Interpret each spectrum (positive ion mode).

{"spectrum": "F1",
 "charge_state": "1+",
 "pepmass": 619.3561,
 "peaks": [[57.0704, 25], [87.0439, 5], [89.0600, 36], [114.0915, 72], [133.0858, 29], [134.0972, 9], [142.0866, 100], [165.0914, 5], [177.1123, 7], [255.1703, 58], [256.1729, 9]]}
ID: Fragments with one fitting formula: 134.0972 C9H12N+, 89.0600 C4H9O2+, 57.0704 C4H9+. Often a marker: 89.0600 (polyethylene glycol unit); isomers are possible. No formula scored well. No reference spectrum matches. Eluted at 5.2 min.

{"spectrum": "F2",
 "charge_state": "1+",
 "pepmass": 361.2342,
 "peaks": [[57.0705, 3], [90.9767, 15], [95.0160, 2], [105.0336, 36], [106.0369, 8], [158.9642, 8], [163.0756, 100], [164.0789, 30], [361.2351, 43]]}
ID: Ion formula probably C20H34NaO4+. Eluted at 5.2 min.
Peak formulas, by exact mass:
  361.2351: C20H34NaO4+ precursor
  163.0756: C10H11O2+
  105.0336: C7H5O+

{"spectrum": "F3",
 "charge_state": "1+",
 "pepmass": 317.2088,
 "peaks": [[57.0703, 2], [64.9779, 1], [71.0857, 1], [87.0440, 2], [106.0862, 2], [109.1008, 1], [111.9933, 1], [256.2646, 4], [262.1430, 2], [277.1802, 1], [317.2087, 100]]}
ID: Composition C18H30NaO3+; not identified further. Another ion of the same compound would help confirm this. Eluted at 5.2 min.

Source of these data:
Sample origin: Philinopsis speciosa
Acquired on: Q Exactive
Preparation in this study: C18 reversed-phase UHPLC, Thermo Q Exactive, positive mode LC-MS/MS.
Method: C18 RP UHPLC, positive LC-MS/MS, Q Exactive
Title: Kulomo-related molecule 94NPD1
Tags: kulomo, metabolite
